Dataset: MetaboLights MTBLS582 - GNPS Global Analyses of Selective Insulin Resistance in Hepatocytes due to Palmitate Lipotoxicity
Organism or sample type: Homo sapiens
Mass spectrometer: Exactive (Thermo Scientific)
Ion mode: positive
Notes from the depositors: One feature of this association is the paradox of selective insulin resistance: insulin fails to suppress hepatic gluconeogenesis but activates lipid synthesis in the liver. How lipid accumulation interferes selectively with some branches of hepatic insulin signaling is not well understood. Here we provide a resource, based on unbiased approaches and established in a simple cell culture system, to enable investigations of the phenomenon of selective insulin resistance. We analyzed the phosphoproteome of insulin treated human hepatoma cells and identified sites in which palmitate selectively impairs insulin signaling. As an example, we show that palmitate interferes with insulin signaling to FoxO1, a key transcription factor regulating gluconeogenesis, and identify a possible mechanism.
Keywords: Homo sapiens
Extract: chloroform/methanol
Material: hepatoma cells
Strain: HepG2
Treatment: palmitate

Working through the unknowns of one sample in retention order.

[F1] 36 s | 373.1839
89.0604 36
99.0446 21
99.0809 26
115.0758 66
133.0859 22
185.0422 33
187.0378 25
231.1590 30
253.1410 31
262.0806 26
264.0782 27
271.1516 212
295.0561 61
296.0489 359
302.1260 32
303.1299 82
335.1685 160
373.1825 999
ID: Fragments with one fitting formula: 115.0758 C6H11O2+, 99.0809 C6H11O+, 99.0446 C5H7O2+, 89.0604 C4H9O2+.

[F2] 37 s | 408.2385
89.0603 30
107.0495 35
135.0805 795 C9H11O+
161.0961 27
209.1172 999 C12H17O3+
223.1328 508
330.0111 24
331.0137 69
ID: Tentatively COCC(O)COc1ccc(C(C)(C)c2ccc(OCC(O)CO)cc2)cc1 (C22H30O6, [M+NH4]+).
Chance of each structure for C22H30O6 [M+NH4]+: COCC(O)COc1ccc(C(C)(C)c2ccc(OCC(O)CO)cc2)cc1 (0.61); COC(CO)COc1ccc(C(C)(C)c2ccc(OCC(O)CO)cc2)cc1 (0.05); other (0.34)

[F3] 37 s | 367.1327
90.0555 192 C3H8NO2+
91.0549 110 C7H7+ benzyl/tropylium
114.0374 153 C5H8NS+
116.0708 111 C5H10NO2+
117.0912 139 C6H13O2+
160.0426 999 C6H10NO2S+ from *C1NC(C(=O)O)C(C)(C)S1
172.0422 43
176.0703 71 C10H10NO2+
200.0378 34
203.0816 59 C11H11N2O2+
208.0968 50 C11H14NO3+ from *C(NC(=O)Cc1ccccc1)C(=O)OC
217.0641 444 C8H13N2O3S+
218.0478 46
220.0425 232
232.0632 37
234.0580 66
317.0946 54
335.1057 126
ID: Likely COC(=O)C(NC(=O)Cc1ccccc1)C1NC(C(=O)O)C(C)(C)S1 (C17H22N2O5S, [M+H]+).
Chance of each structure for C17H22N2O5S [M+H]+: COC(=O)C(NC(=O)Cc1ccccc1)C1NC(C(=O)O)C(C)(C)S1 (0.71); other (0.29)

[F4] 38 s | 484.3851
83.0863 95 C6H11+
85.1018 387 C6H13+
87.0447 55 C4H7O2+
89.0603 999 C4H9O2+
93.0706 46 C7H9+
99.0810 46 C6H11O+
99.1173 45 C7H15+
101.0602 92 C5H9O2+
111.0808 92 C7H11O+
115.0755 49 C6H11O2+
117.0913 56 C6H13O2+
133.0859 657 C6H13O3+
135.0804 49 C9H11O+
141.1635 64 C10H21+
177.1119 181 C8H17O4+
184.0736 72
229.1427 70
327.2000 65
ID: [M+NH4]+ of C24H50O8; a weak lead is CCCCCCCCCCOCCOCCOCCOCCOCCOCCOCCO or something close to it. Class: Organooxygen compounds.
Chance of each structure for C24H50O8 [M+NH4]+: CCCCCCCCCCOCCOCCOCCOCCOCCOCCOCCO (0.37); other (0.63)

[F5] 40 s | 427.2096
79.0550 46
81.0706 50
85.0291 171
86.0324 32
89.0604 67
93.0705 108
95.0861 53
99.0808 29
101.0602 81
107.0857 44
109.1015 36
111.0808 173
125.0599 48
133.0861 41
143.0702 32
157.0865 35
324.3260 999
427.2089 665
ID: Best ion formula, uncertain: C23H32NaO6+. This ion alone may not settle the call.

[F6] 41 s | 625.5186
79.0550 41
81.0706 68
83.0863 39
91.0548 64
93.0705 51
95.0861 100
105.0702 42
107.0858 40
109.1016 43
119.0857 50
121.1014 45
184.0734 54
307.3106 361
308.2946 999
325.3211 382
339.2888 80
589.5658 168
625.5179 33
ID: Best ion formula, uncertain: C41H69O4+. A better scan would help confirm this. Some main peaks are unassigned, so the spectrum may be mixed.

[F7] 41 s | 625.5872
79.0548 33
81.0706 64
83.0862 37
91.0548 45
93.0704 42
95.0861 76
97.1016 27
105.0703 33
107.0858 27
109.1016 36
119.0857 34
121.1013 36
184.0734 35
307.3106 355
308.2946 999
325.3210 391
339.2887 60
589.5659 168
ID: The ion is C38H77N2O4+.

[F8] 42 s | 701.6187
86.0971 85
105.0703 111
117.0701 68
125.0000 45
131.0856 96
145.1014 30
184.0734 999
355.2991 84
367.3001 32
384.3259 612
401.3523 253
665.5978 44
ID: Fragments with one fitting formula: 131.0856 C10H11+, 117.0701 C9H9+, 105.0703 C8H9+, 86.0971 C5H12N+.

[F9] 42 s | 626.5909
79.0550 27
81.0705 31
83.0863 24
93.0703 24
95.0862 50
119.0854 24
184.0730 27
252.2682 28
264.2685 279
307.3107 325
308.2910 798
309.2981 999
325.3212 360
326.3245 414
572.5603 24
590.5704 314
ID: The ion is C38H77N2O4+. The selected precursor is its M+1 isotope peak.

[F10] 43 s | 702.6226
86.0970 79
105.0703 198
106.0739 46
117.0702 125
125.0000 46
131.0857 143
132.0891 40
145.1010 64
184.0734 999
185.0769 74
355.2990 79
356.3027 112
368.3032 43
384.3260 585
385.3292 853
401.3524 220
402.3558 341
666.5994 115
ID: Fragments with one fitting formula: 131.0857 C10H11+, 117.0702 C9H9+, 105.0703 C8H9+, 86.0970 C5H12N+.

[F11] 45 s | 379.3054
81.0706 30
83.0861 82 C6H11+
85.1018 434 C6H13+
88.0221 137
89.0603 999 C4H9O2+
95.0861 26
99.1174 25
107.0858 32
111.0806 26
131.0852 25
133.0860 413 C6H13O3+
149.0229 30
177.1120 78 C8H17O4+
239.1476 29
251.0466 23
269.2266 28
287.2365 30
318.9270 59
ID: [M+H]+ of C20H42O6; a weak lead is 2-[2-[2-[2-(2-decoxyethoxy)ethoxy]ethoxy]ethoxy]ethanol, CCCCCCCCCCOCCOCCOCCOCCOCCO or something close to it. Class: Organooxygen compounds.
Chance of each structure for C20H42O6 [M+H]+: 2-[2-[2-[2-(2-decoxyethoxy)ethoxy]ethoxy]ethoxy]ethanol, CCCCCCCCCCOCCOCCOCCOCCOCCO (0.37); CCCCCCC(C)CCOCCOCCOCCOCCOCCO (0.06); other (0.57)

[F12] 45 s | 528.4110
83.0864 67 C6H11+
85.1019 377 C6H13+
87.0447 63 C4H7O2+
89.0604 999 C4H9O2+
99.1174 53 C7H15+
117.0912 69 C6H13O2+
133.0861 641 C6H13O3+
141.1634 83 C10H21+
177.1122 190 C8H17O4+
ID: [M+NH4]+ of C26H54O9; a weak lead is CCCCCCCCCCOCCOCCOCCOCCOCCOCCOCCOCCO or something close to it. Class: Organooxygen compounds.
Chance of each structure for C26H54O9 [M+NH4]+: CCCCCCCCCCOCCOCCOCCOCCOCCOCCOCCOCCO (0.47); CC(C)CCCCCCCOCCOCCOCCOCCOCCOCCOCCOCCO (0.08); CCCCCC(CCC)COCCOCCOCCOCCOCCOCCOCCOCCO (0.04); other (0.41)

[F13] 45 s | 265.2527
81.0706 588 C6H9+
83.0862 614 C6H11+
93.0704 262 C7H9+
95.0861 774 C7H11+
97.0653 135 C6H9O+
97.1017 579 C7H13+
107.0860 262 C8H11+
109.1015 488 C8H13+
111.1171 346 C8H15+
121.1014 543 C9H13+
123.1170 246 C9H15+
135.1169 534 C10H15+
137.1325 136 C10H17+
149.1325 394 C11H17+
163.1479 244 C12H19+
177.1637 185 C13H21+ (loss of C5H12O)
247.2419 788
265.2524 999 C18H33O+ (precursor)
ID: The ion is C18H33O+.

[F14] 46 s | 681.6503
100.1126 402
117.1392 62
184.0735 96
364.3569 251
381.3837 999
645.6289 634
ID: The ion is C42H85N2O4+.

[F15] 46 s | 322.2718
75.0448 9
81.0705 15 C6H9+
85.1018 98 C6H13+
89.0603 249
95.0860 10
107.0705 18
109.1012 10 C8H13+
127.1114 15 C8H15O+
133.0861 54
136.0758 92
137.1325 11 C10H17+
151.0964 130
160.1120 152
171.1386 13 C10H19O2+
172.1408 9
199.1684 79
299.0621 13
322.2721 999 C18H37NNaO2+ (precursor)
ID: [M+Na]+ of C18H37NO2; a weak lead is Palmitoylethanolamide, CCCCCCCCCCCCCCCC(=O)NCCO or something close to it. Class: Organonitrogen compounds. This ion alone may not settle the call.

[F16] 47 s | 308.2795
83.0862 51 C6H11+
85.1019 573 C6H13+
89.0603 999
99.1172 43 C7H15+
107.0707 65 C4H11O3+
133.0859 291
141.1638 31
151.0965 796 C6H15O4+
238.0797 72
291.2532 123 C16H35O4+ (loss of NH3)
ID: [M+NH4]+ of C16H34O4; a weak lead is 2-[2-(2-decoxyethoxy)ethoxy]ethanol, CCCCCCCCCCOCCOCCOCCO or something close to it. Class: Organooxygen compounds.
Chance of each structure for C16H34O4 [M+NH4]+: 2-[2-(2-decoxyethoxy)ethoxy]ethanol, CCCCCCCCCCOCCOCCOCCO (0.44); 2-[2-[2-(8-methylnonoxy)ethoxy]ethoxy]ethanol, CC(C)CCCCCCCOCCOCCOCCO (0.11); other (0.45)

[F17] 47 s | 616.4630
83.0865 69 C6H11+
85.1018 325 C6H13+
89.0603 999 C4H9O2+
117.0912 78 C6H13O2+
133.0860 607 C6H13O3+
134.8767 44
177.1122 200 C8H17O4+
189.9010 43
290.3213 39
ID: [M+NH4]+ of C30H62O11; a weak lead is CCCCCCCCCCOCCOCCOCCOCCOCCOCCOCCOCCOCCOCCO or something close to it. Class: Organooxygen compounds.
Chance of each structure for C30H62O11 [M+NH4]+: CCCCCCCCCCOCCOCCOCCOCCOCCOCCOCCOCCOCCOCCO (0.37); other (0.63)

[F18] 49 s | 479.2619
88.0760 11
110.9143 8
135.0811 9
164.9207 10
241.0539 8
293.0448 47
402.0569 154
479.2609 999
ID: The ion is C24H40NaO8+. This ion alone may not settle the call.

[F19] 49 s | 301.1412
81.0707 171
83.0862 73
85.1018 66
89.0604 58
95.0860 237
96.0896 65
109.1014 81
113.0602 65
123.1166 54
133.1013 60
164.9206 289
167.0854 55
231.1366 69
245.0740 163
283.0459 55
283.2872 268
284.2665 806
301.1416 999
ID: The ion is C16H22NaO4+. This ion alone may not settle the call.

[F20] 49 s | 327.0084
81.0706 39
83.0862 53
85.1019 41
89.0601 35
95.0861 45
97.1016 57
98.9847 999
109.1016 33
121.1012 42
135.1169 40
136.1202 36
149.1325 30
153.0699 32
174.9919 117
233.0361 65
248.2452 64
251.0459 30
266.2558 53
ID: C9H19Cl3O4P+; most likely C9H18Cl3O4P as [M+H]+. No structure assigned.

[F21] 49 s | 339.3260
81.0705 603 C6H9+
83.0862 559 C6H11+
85.1017 466 C6H13+
93.0705 296 C7H9+
95.0859 775 C7H11+
97.1017 681 C7H13+
107.0861 376 C8H11+
109.1017 436 C8H13+
111.1172 323 C8H15+
121.1012 671 C9H13+
125.0963 290 C8H13O+
135.1170 678 C10H15+
139.1119 435 C9H15O+
149.1325 681 C11H17+
163.1477 463
177.1639 360 C13H21+
247.2417 999
265.2520 645
ID: The ion is C22H43O2+. Class: Fatty Acyls.

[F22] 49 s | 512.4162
85.1018 129 C6H13+
87.0452 56 C4H7O2+
89.0604 999 C4H9O2+
91.0547 110 C7H7+
91.0830 56
101.0598 71 C5H9O2+
107.0495 312 C7H7O+
120.0680 61
133.0645 301 C9H9O+
133.0860 685 C6H13O3+
147.0801 88 C10H11O+
164.9206 66
166.8677 56
177.1120 95 C8H17O4+
181.0856 92
254.9351 63
459.7561 66
ID: Best ion formula, uncertain: C26H58NO8+. This spectrum alone may not be enough to confirm it.
Chance of each structure for C26H54O8 [M+NH4]+: Dodecylheptaglycol, CCCCCCCCCCCCOCCOCCOCCOCCOCCOCCOCCO (0.38); other (0.62)

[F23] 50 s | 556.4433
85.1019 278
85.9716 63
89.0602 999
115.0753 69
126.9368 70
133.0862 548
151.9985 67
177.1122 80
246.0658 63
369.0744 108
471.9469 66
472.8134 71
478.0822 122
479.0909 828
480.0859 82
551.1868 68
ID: Fragments with one fitting formula: 133.0862 C6H13O3+, 89.0602 C4H9O2+, 85.1019 C6H13+. Possible markers: 133.0862 (polyethylene glycol unit), 89.0602 (polyethylene glycol unit).

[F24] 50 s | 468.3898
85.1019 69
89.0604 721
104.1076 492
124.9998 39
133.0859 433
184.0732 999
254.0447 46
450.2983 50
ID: Fragments with one fitting formula: 104.1076 C5H14NO+, 89.0604 C4H9O2+, 85.1019 C6H13+. Possible markers: 104.1076 (choline), 89.0604 (polyethylene glycol unit).

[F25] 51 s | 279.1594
80.9486 38
149.0234 999 C8H5O3+
154.0776 31
186.0498 55
201.0369 110
246.1037 24
251.0527 25
261.0731 48
262.0810 24
ID: C16H23O4+; most likely C16H22O4 as [M+H]+. No structure assigned. Class: Benzene and substituted derivatives.
Chance of each structure for C16H22O4 [M+H]+: Diisobutyl phthalate, CC(C)COC(=O)c1ccccc1C(=O)OCC(C)C (0.10); Octyl hydrogen phthalate, CCCCCCCCOC(=O)c1ccccc1C(=O)O (0.07); Dibutyl phthalate, CCCCOC(=O)c1ccccc1C(=O)OCCCC (0.05); other (0.78)
